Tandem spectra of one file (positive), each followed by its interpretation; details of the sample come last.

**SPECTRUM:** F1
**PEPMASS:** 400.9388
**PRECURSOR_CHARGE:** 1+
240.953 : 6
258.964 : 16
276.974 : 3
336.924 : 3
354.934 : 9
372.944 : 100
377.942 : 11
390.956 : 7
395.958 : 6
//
Likely inorganic or metal-containing ion. RT 104 s.

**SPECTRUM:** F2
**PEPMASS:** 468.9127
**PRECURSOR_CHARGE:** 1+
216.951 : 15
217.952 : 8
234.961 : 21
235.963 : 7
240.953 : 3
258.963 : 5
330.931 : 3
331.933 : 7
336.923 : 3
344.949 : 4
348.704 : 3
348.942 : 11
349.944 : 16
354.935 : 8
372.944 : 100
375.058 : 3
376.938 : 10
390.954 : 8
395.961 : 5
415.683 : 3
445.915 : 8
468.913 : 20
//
Likely inorganic or metal-containing ion. RT 104 s.

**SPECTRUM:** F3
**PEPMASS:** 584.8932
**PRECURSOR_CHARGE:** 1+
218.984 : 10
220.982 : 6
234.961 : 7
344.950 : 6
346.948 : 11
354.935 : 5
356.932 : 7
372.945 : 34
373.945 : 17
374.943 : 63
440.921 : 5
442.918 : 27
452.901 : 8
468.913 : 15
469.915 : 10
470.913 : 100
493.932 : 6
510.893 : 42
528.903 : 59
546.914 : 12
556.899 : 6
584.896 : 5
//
Likely inorganic or metal-containing ion. RT 105 s.

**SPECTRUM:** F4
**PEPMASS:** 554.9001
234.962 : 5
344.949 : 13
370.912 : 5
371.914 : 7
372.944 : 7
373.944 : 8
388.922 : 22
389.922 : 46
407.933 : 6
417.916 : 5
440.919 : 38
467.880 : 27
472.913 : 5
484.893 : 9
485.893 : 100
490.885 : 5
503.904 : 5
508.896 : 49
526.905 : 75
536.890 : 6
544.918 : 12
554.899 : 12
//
Likely inorganic or metal-containing ion. RT 106 s.

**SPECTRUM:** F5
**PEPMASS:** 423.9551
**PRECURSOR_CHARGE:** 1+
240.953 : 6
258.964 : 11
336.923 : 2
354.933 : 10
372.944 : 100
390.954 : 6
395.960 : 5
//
Likely inorganic or metal-containing ion. RT 106 s.

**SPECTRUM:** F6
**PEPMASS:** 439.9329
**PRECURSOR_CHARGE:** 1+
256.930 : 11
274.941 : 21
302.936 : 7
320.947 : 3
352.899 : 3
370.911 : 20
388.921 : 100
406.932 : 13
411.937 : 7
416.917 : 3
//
Likely inorganic or metal-containing ion. RT 106 s.

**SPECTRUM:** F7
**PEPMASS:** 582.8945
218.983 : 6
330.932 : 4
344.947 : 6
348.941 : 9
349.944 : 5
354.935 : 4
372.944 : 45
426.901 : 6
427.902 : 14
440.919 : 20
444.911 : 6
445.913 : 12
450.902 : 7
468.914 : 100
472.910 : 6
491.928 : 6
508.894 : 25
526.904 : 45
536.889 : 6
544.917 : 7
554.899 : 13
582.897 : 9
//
Likely inorganic or metal-containing ion. RT 107 s.

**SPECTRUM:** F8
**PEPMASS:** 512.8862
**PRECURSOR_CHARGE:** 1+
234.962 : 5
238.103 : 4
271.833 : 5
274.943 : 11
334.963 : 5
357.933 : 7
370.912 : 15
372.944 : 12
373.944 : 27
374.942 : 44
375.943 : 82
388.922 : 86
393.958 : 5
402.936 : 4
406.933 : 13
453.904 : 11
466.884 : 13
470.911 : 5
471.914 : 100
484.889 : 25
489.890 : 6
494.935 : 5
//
Likely inorganic or metal-containing ion. RT 107 s.

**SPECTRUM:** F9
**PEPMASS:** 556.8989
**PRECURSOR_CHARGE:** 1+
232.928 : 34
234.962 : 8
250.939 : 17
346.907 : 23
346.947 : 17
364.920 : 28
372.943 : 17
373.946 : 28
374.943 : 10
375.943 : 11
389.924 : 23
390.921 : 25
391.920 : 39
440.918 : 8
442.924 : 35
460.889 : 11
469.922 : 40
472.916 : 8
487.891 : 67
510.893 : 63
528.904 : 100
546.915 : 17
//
Likely inorganic or metal-containing ion. RT 107 s.

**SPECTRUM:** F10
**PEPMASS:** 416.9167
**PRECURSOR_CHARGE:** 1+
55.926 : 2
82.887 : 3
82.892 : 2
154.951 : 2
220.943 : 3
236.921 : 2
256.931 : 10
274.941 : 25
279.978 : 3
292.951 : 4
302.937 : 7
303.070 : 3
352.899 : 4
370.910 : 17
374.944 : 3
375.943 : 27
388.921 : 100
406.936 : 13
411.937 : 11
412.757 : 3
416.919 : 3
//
Likely inorganic or metal-containing ion. RT 107 s.

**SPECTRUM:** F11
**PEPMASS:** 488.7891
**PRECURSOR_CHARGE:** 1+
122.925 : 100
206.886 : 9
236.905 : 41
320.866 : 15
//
Likely inorganic or metal-containing ion. RT 109 s.

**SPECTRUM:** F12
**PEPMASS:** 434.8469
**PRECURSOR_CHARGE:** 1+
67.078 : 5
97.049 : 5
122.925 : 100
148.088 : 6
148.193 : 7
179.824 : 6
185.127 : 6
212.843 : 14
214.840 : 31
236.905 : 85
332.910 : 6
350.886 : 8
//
Likely inorganic or metal-containing ion. RT 109 s.

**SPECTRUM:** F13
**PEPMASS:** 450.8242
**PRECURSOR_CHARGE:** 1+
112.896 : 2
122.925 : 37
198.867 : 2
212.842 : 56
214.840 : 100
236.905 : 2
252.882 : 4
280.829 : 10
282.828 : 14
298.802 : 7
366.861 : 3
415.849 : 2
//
Likely inorganic or metal-containing ion. RT 109 s.

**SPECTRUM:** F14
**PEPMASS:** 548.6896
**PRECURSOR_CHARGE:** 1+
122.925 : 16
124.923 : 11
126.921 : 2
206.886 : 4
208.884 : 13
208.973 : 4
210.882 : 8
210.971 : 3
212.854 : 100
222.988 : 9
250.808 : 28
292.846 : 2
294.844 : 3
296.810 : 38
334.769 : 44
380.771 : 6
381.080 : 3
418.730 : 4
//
Likely inorganic or metal-containing ion. RT 111 s.

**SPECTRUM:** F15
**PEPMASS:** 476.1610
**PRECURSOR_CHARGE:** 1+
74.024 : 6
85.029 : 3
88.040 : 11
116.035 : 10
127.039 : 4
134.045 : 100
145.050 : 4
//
Composition C16H30NO15+; not identified further. This scan alone may not settle the call. RT 113 s.
Peaks:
  145.050: C6H9O4+

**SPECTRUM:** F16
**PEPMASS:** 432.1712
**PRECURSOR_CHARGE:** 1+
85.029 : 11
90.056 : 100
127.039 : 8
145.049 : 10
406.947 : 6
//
Low-mass fragments fit 127.039 C6H7O3+, 90.056 C3H8NO2+, 85.029 C4H5O2+. Formula: undetermined. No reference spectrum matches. RT 114 s.

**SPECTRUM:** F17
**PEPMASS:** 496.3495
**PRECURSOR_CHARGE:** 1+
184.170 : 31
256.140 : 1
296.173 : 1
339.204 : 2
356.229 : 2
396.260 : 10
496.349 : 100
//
Candidate ion formulas, none certain: C24H50NO9+ 0.12. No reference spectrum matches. RT 115 s.

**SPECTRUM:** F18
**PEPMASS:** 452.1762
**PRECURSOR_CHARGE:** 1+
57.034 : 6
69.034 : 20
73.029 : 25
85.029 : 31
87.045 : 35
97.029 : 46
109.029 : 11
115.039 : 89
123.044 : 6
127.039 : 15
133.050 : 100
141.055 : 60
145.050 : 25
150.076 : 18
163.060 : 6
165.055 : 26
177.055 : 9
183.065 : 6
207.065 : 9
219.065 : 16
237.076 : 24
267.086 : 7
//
[M+NH4]+ of C18H26O12; a weak lead is COc1cc(OC2OC(COC3OCC(O)(CO)C3O)C(O)C(O)C2O)ccc1O or something close to it. RT 117 s.
Peaks:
  237.076: C12H13O5+
  219.065: C12H11O4+
  207.065: C11H11O4+
  183.065: C9H11O4+
  177.055: C10H9O3+
  165.055: C9H9O3+
  163.060: C6H11O5+
  150.076: C5H12NO4+
  145.050: C6H9O4+
  141.055: C7H9O3+
  133.050: C5H9O4+
  127.039: C6H7O3+
  123.044: C7H7O2+
  115.039: C5H7O3+
  109.029: C6H5O2+
  97.029: C5H5O2+
  87.045: C4H7O2+
  85.029: C4H5O2+
  73.029: C3H5O2+
  69.034: C4H5O+
  57.034: C3H5O+
Ranked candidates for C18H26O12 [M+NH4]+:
  COc1cc(OC2OC(COC3OCC(O)(CO)C3O)C(O)C(O)C2O)ccc1O: 32%
  COc1cc(OC2OC(CO)C(O)C(O)C2OC2OCC(O)(CO)C2O)ccc1O: 5%
  something else: 63%

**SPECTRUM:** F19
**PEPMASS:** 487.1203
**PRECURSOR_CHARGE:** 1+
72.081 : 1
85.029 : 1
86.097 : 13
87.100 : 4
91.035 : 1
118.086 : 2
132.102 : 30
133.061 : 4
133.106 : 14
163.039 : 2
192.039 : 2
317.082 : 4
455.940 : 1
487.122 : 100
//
Low-mass fragments fit 132.102 C6H14NO2+, 118.086 C5H12NO2+, 86.097 C5H12N+. Possible markers: 86.097 (leucine or isoleucine immonium). Formula: undetermined. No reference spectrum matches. RT 117 s.

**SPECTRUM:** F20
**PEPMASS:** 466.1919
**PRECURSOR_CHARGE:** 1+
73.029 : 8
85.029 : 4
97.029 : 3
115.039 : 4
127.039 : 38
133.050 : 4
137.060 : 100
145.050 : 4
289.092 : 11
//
Likely Orcinol gentiobioside, Cc1cc(O)cc(OC2OC(COC3OC(CO)C(O)C(O)C3O)C(O)C(O)C2O)c1 or a close isomer (C19H28O12, [M+NH4]+). This scan alone may not settle the call. RT 118 s.
Peaks:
  289.092: C12H17O8+ loss of C7H15NO4
  137.060: C8H9O2+
  133.050: C5H9O4+
  127.039: C6H7O3+
  115.039: C5H7O3+
  85.029: C4H5O2+
  73.029: C3H5O2+

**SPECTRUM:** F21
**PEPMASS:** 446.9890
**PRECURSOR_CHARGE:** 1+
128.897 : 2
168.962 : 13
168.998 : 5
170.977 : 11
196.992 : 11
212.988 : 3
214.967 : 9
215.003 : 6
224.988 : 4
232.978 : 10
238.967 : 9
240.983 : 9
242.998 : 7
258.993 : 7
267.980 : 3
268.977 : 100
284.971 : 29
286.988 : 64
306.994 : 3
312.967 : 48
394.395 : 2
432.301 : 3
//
Likely inorganic or metal-containing ion. RT 135 s.

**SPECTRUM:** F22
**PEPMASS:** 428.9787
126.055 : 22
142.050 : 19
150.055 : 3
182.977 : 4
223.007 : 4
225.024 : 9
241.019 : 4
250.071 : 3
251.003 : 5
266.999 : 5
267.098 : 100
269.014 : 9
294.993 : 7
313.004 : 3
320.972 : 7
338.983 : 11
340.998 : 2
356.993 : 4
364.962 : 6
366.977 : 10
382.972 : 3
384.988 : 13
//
Low-mass fragments fit 142.050 C6H8NO3+, 126.055 C6H8NO2+. Formula: undetermined. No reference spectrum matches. RT 137 s.

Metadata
Study organism: Viridiplantae
MS platform: Orbitrap Fusion
Setting: botanical garden, adult live plants
Project: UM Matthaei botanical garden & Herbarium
Tags: Plant peptides
